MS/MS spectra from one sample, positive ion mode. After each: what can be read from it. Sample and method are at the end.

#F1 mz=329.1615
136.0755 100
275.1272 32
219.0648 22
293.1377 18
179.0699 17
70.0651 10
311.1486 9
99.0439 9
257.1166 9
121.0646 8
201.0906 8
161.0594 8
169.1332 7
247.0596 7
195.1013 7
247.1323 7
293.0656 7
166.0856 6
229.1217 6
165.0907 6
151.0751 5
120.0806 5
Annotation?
Formula candidates: C15H26N2O4P+ (82% of fragment height). Top candidate: [M+H]+ of C15H25N2O4P. Assuming C15H26N2O4P+: fragment formulas: 169.1332 C9H17N2O+, 136.0755 C8H10NO+, 121.0646 C8H9O+, 120.0806 C8H10N+, 70.0651 C4H8N+. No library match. Eluted at 2.6 min.

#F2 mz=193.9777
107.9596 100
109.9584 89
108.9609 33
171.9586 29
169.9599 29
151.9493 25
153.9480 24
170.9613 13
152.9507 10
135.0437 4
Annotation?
Reads as inorganic or metal-containing ion. Confidence 0.80. Eluted at 0.8 min.

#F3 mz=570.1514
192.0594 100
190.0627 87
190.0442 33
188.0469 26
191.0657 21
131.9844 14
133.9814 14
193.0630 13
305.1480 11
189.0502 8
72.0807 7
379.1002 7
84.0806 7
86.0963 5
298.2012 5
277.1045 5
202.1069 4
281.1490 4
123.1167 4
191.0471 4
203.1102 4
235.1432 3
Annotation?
Small ions: 86.0963 C5H12N+, 84.0806 C5H10N+, 72.0807 C4H10N+. Formula: undetermined. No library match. Eluted at 3.0 min.

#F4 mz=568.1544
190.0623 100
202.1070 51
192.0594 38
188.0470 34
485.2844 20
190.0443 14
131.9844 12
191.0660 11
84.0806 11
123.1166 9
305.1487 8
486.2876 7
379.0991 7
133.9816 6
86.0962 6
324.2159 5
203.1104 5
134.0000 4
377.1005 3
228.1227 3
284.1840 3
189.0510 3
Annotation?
Small ions: 123.1166 C9H15+, 86.0962 C5H12N+, 84.0806 C5H10N+. Formula: undetermined. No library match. Eluted at 3.0 min.

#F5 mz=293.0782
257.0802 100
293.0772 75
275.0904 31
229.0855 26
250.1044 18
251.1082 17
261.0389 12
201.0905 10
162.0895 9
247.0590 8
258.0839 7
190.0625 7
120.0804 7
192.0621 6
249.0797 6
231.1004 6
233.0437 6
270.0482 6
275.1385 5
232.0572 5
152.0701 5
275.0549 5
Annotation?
Tentative composition C13H18KO5+. This ion alone may not settle the call. Eluted at 2.9 min.

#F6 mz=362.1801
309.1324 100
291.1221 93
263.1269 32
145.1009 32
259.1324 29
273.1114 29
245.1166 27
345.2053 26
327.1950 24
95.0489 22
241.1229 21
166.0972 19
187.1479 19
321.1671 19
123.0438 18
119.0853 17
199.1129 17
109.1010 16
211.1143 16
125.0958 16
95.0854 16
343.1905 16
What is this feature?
Tentative composition C16H28NO8+. Confidence 0.84. Eluted at 3.2 min.
Annotated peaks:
m/z 309.1324 C16H21O6+ (loss of 2 H2O + NH3)
m/z 291.1221 C16H19O5+ (loss of H9NO3)
m/z 273.1114 C16H17O4+ (loss of H11NO4)
m/z 263.1269 C15H19O4+ (loss of CH9NO4)
m/z 245.1166 C15H17O3+
m/z 187.1479 C14H19+
m/z 145.1009 C11H13+
m/z 125.0958 C8H13O+
m/z 123.0438 C7H7O2+
m/z 119.0853 C9H11+
m/z 109.1010 C8H13+
m/z 95.0854 C7H11+
m/z 95.0489 C6H7O+

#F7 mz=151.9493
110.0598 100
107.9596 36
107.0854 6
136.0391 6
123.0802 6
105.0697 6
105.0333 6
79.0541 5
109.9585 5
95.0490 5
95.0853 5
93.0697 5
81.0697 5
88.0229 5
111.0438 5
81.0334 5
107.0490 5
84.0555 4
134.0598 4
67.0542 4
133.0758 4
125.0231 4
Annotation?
Neutral losses: CO2 to 107.9596. Formula: undetermined. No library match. Eluted at 0.9 min.

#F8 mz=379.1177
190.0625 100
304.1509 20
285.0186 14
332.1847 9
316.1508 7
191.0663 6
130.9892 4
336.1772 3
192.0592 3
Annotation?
C16H25Cl2N2O4+; most likely C8H12ClNO2 as [2M+H]+. No structure assigned. This ion alone may not settle the call. Confidence 0.72. Eluted at 3.1 min.
Annotated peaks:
m/z 190.0625 C8H13ClNO2+

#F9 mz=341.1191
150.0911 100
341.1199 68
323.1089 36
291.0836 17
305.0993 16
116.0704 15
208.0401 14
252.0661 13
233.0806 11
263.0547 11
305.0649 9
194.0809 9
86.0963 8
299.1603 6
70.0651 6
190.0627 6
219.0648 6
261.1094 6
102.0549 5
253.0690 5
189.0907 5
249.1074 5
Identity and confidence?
Neutral losses: H2O to 323.1089, 2 H2O to 305.0993. Small ions: 116.0704 C5H10NO2+, 102.0549 C4H8NO2+, 86.0963 C5H12N+, 70.0651 C4H8N+. Formula: undetermined. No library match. Eluted at 3.0 min.

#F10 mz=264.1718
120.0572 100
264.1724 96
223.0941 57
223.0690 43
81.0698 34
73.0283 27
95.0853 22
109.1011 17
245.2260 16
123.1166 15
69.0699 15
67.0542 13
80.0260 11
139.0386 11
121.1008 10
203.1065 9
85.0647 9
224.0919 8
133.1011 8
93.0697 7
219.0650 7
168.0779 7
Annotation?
Small ions: 133.1011 C10H13+, 123.1166 C9H15+, 109.1011 C8H13+, 95.0853 C7H11+, 93.0697 C7H9+, 85.0647 C5H9O+, 81.0698 C6H9+, 73.0283 C3H5O2+, 69.0699 C5H9+, 67.0542 C5H7+. Formula: undetermined. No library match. Eluted at 0.8 min.

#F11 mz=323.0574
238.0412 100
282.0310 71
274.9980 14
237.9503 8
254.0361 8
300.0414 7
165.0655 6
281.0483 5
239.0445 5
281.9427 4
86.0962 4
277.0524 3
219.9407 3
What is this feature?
Formula candidates: C18H12ClN2O2+ (49% of fragment height). Top candidate: [M+H]+ of C18H11ClN2O2. Assuming C18H12ClN2O2+: peaks explained: 282.0310 C16H9ClNO2+, 254.0361 C15H9ClNO+, 238.0412 C15H9ClN+. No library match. Eluted at 0.8 min.

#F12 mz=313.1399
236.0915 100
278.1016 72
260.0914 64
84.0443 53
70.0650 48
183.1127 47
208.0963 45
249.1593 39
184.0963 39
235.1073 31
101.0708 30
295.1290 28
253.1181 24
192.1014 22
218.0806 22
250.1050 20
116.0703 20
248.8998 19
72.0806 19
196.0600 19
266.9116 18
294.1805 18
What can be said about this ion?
Neutral losses: H2O to 295.1290, C2H4O2 to 253.1181. Small ions: 116.0703 C5H10NO2+, 101.0708 C4H9N2O+, 84.0443 C4H6NO+, 72.0806 C4H10N+, 70.0650 C4H8N+. Possible markers: 84.0443 (glutamate or glutamine fragment), 70.0650 (proline immonium). Formula: undetermined. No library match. Eluted at 1.5 min.

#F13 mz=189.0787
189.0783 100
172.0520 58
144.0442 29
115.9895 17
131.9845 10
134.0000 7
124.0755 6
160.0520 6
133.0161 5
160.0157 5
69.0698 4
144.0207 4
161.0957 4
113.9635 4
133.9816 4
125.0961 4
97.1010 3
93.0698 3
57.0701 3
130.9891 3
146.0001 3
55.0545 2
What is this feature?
Tentative composition C8H14ClN2O+. Confidence 0.60. Eluted at 2.4 min.
Annotated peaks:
m/z 189.0783 C8H14ClN2O+ (precursor)
m/z 172.0520 C8H11ClNO+ (loss of NH3)
m/z 160.0520 C7H11ClNO+ (loss of CH3N)
m/z 144.0207 C6H7ClNO+ (loss of C2H7N)
m/z 133.0161 C4H6ClN2O+ (loss of C4H8)
m/z 125.0961 C8H13O+ (loss of HClN2)
m/z 124.0755 C7H10NO+ (loss of CH4ClN)
m/z 115.9895 C4H3ClNO+ (loss of C4H11N)
m/z 97.1010 C7H13+ (loss of CHClN2O)
m/z 93.0698 C7H9+ (loss of CH5ClN2O)
m/z 69.0698 C5H9+
m/z 57.0701 C4H9+
m/z 55.0545 C4H7+

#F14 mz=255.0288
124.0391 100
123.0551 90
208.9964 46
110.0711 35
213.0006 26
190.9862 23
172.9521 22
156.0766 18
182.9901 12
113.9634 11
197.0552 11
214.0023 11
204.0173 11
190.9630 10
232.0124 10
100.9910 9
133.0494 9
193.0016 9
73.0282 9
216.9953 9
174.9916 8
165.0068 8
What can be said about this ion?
Small ions: 133.0494 C5H9O4+, 124.0391 C6H6NO2+, 123.0551 C6H7N2O+, 73.0282 C3H5O2+. Formula: undetermined. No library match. Eluted at 0.3 min.

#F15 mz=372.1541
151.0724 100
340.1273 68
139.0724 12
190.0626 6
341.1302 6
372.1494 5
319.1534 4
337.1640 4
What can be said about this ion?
Reads as metal adduct ion. Confidence 0.56. Eluted at 3.6 min.

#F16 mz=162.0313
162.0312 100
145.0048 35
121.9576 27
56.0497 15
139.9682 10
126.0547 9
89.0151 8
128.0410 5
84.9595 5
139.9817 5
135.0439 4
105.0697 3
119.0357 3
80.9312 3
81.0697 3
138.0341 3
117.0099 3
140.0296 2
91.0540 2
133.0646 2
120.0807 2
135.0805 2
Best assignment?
C6H9ClNO2+; most likely C6H8ClNO2 as [M+H]+. No structure assigned. Confidence 0.84. Eluted at 0.8 min.
Annotated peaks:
m/z 162.0312 C6H9ClNO2+ (precursor)
m/z 145.0048 C6H6ClO2+ (loss of NH3)
m/z 126.0547 C6H8NO2+ (loss of HCl)
m/z 117.0099 C5H6ClO+ (loss of CH3NO)
m/z 89.0151 C4H6Cl+ (loss of C2H3NO2)
m/z 81.0697 C6H9+ (loss of ClNO2)
m/z 56.0497 C3H6N+

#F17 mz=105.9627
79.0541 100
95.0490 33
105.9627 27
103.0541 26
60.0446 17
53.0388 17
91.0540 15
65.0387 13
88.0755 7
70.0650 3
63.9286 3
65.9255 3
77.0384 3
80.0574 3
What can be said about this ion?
Formula: undetermined. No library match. Eluted at 0.7 min.

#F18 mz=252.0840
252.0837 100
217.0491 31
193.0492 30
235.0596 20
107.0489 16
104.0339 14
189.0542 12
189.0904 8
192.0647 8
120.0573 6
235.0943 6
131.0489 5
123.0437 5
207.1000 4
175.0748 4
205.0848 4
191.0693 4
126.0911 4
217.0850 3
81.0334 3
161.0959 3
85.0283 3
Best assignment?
Ion formula C10H15NNaO5+; adduct and structure open. This ion alone may not settle the call. Eluted at 2.3 min.

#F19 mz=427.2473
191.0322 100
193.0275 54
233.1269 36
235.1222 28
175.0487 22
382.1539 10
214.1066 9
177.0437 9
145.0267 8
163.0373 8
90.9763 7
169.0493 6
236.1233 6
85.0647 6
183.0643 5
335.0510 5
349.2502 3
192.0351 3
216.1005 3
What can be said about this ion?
Small ions: 169.0493 C8H9O4+, 85.0647 C5H9O+. Formula: undetermined. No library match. Eluted at 0.2 min.

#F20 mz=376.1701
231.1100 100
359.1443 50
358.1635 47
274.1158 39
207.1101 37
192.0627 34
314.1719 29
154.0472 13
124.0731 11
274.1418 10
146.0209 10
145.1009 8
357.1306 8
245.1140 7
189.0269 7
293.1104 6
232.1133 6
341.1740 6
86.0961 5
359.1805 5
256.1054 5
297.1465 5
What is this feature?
Neutral losses: NH3 to 359.1443. Small ions: 145.1009 C11H13+, 86.0961 C5H12N+. Formula: undetermined. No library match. Eluted at 3.4 min.

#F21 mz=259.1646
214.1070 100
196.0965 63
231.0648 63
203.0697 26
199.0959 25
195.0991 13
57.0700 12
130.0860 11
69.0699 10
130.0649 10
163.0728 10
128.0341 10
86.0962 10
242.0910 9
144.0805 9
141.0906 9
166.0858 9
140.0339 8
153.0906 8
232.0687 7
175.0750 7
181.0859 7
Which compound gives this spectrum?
Tentative composition C12H23N2O4+. Confidence 0.62. Eluted at 1.1 min.
Annotated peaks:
m/z 214.1070 C10H16NO4+ (loss of C2H7N)
m/z 199.0959 C10H15O4+ (loss of C2H8N2)
m/z 196.0965 C10H14NO3+ (loss of C2H9NO)
m/z 181.0859 C10H13O3+ (loss of C2H10N2O)
m/z 166.0858 C9H12NO2+ (loss of C3H11NO2)
m/z 153.0906 C9H13O2+
m/z 144.0805 C10H10N+
m/z 141.0906 C8H13O2+
m/z 140.0339 C6H6NO3+
m/z 130.0860 C6H12NO2+
m/z 130.0649 C9H8N+
m/z 128.0341 C5H6NO3+
m/z 86.0962 C5H12N+
m/z 69.0699 C5H9+
m/z 57.0700 C4H9+

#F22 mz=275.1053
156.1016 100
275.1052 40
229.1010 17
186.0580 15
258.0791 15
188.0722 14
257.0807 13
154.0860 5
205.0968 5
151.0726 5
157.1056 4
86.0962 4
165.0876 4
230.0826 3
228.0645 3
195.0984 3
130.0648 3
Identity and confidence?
C11H19N2O4S+; most likely C11H18N2O4S as [M+H]+. No structure assigned. Confidence 0.86. Eluted at 1.6 min.
Annotated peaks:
m/z 275.1052 C11H19N2O4S+ (precursor)
m/z 258.0791 C11H16NO4S+ (loss of NH3)
m/z 229.1010 C10H17N2O2S+ (loss of CH2O2)
m/z 205.0968 C11H13N2O2+ (loss of H6O2S)
m/z 186.0580 C8H12NO2S+ (loss of C3H7NO2)
m/z 156.1016 C8H14NO2+
m/z 154.0860 C8H12NO2+
m/z 86.0962 C5H12N+

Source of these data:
Organism: Alternaria
Instrument: Q Exactive
Method: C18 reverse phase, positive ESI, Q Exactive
Extract: ethyl acetate
Material: fungal culture extract
Time: 3 weeks
Dataset: Chemical and Genetic Fungal Diversity
